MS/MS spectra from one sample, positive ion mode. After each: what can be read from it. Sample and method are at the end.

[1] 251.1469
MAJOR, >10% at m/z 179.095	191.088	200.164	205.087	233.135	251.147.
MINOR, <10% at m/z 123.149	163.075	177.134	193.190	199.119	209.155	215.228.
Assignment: Best ion formula, uncertain: C15H23OS+. A better scan would help confirm this. (p = 0.85). tR 4.7 min.
Peaks: 251.147: C15H23OS+ (precursor); 233.135: C15H21S+ (loss of H2O); 191.088: C12H15S+ (loss of C3H8O)

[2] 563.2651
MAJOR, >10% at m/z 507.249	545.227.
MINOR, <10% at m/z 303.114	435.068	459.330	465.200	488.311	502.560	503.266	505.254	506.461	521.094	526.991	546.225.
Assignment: Best ion formula, uncertain: C34H35N4O4+. (p = 0.69). tR 5.0 min.

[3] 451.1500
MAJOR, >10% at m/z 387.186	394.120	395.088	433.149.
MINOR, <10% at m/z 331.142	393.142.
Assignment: Formula candidates: C16H27N4O9S+ (score 0.11, explains 76%). Precursor loses C4H8 to 395.088. tR 5.1 min.

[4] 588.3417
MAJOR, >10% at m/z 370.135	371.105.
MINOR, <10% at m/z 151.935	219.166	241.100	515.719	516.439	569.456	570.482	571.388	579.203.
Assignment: [M+Na]+ of C33H47N3O5, probably CC(C)(C)c1cc(Cn2c(=O)[nH]c(=O)n(Cc3cc(C(C)(C)C)c(O)c(C(C)(C)C)c3)c2=O)cc(C(C)(C)C)c1O. Likely class: Benzene and substituted derivatives. A better scan would help confirm this. (p = 0.71). tR 8.2 min.
Peaks: 370.135: C17H21N3NaO5+
Possible structures for C33H47N3O5 [M+Na]+ (probability): 0.71 CC(C)(C)c1cc(Cn2c(=O)[nH]c(=O)n(Cc3cc(C(C)(C)C)c(O)c(C(C)(C)C)c3)c2=O)cc(C(C)(C)C)c1O; 0.29 other

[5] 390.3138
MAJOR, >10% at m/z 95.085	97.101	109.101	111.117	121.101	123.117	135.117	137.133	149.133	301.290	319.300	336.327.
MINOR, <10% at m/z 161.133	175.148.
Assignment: Fragments with one fitting formula: 161.133 C12H17+, 149.133 C11H17+, 137.133 C10H17+, 135.117 C10H15+, 123.117 C9H15+, 121.101 C9H13+, 111.117 C8H15+, 109.101 C8H13+, 97.101 C7H13+, 95.085 C7H11+. tR 8.4 min.

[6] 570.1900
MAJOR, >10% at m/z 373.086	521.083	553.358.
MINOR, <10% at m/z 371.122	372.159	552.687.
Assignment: Best ion formula, uncertain: C28H32N3O8S+. Much of the strong signal is not assigned to this ion. tR 11.1 min.

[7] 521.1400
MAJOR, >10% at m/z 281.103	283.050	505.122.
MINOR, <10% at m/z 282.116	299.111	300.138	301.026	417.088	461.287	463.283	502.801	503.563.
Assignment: Formula candidates: C15H31N4O12P2+ (score 0.15, explains 68%); C23H25N2O12+ (score 0.11, explains 63%). tR 11.2 min.

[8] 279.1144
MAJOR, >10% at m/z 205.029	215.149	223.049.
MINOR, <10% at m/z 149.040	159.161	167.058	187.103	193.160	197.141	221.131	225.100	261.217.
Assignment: Formula candidates: C17H15N2O2+ (score 0.20, explains 45%). tR 12.2 min.

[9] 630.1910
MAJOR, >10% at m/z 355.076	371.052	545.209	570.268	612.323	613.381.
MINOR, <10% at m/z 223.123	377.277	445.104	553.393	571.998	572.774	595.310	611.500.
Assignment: Reads as siloxane background ion. A better scan would help confirm this. (p = 0.93). tR 13.3 min.

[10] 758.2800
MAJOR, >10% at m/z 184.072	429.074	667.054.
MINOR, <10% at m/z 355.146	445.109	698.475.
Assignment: Reads as siloxane background ion. A better scan would help confirm this. (p = 0.93). tR 18.5 min.

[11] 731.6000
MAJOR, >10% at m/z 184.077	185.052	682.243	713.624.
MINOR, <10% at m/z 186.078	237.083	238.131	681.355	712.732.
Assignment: Best ion formula, uncertain: C41H82N2O6P+. What was isolated is the M+2 isotope of that ion. (p = 0.50). tR 18.5 min.

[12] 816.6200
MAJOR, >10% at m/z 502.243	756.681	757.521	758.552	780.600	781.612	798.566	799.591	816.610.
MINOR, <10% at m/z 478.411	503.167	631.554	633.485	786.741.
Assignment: Precursor loses NH3 to 799.591, 2 H2O to 780.600. tR 18.9 min.

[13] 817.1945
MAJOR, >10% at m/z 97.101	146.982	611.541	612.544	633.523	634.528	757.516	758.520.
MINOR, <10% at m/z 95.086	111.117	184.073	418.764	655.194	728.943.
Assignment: Fragments with one fitting formula: 111.117 C8H15+, 97.101 C7H13+. tR 20.0 min.

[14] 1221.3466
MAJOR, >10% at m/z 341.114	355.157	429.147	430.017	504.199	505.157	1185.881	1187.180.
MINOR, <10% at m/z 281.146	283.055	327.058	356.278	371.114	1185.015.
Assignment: Best ion formula, uncertain: C62H61O26+. Much of the strong signal is not assigned to this ion. tR 22.1 min.

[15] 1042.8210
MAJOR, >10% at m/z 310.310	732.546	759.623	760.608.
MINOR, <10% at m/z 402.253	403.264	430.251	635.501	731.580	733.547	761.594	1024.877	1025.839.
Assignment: Best ion formula, uncertain: C63H113NO8P+. Likely class: Glycerophospholipids. (p = 0.53). tR 24.3 min.
Peaks: 759.623: C44H88O7P+; 310.310: C20H40NO+
Possible structures for C63H112NO8P [M+H]+ (probability): 0.14 CCC=CCC=CCC=CCC=CCC=CCC=CCCCCC(=O)OC(COC=CCCCCCCCCCCCCCC)COP(=O)(O)OCCNC(=O)CCCCCCCCCCCCCCCCC; 0.05 CCC=CCC=CCC=CCC=CCC=CCCCCCC(=O)OC(COC=CCCCCCCCCCCC=CCCCC)COP(=O)(O)OCCNC(=O)CCCCCCCCCCCCCCCCC; 0.05 CCC=CCC=CCC=CCC=CCC=CCCCCCC(=O)OC(COC=CCCCCCCCCC=CCCCCCC)COP(=O)(O)OCCNC(=O)CCCCCCCCCCCCCCCCC; 0.05 CCC=CCC=CCC=CCC=CCC=CCCCC(=O)OC(COC=CCCCCCCCCC=CCCCCCCCC)COP(=O)(O)OCCNC(=O)CCCCCCCCCCCCCCCCC; 0.05 CCC=CCC=CCC=CCC=CCC=CCC=CCCC(=O)OC(COC=CCCCCCCCCCCCCCCCC)COP(=O)(O)OCCNC(=O)CCCCCCCCCCCCCCCCC; 0.66 other

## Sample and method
Sample origin: Homo sapiens
Mass spectrometer: LTQ Velos ETD
Study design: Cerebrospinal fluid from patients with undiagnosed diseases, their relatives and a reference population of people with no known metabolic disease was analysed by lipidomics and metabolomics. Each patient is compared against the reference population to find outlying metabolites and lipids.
Method: LC-MS/MS lipidomics, positive mode
Material: cerebrospinal fluid
Clinical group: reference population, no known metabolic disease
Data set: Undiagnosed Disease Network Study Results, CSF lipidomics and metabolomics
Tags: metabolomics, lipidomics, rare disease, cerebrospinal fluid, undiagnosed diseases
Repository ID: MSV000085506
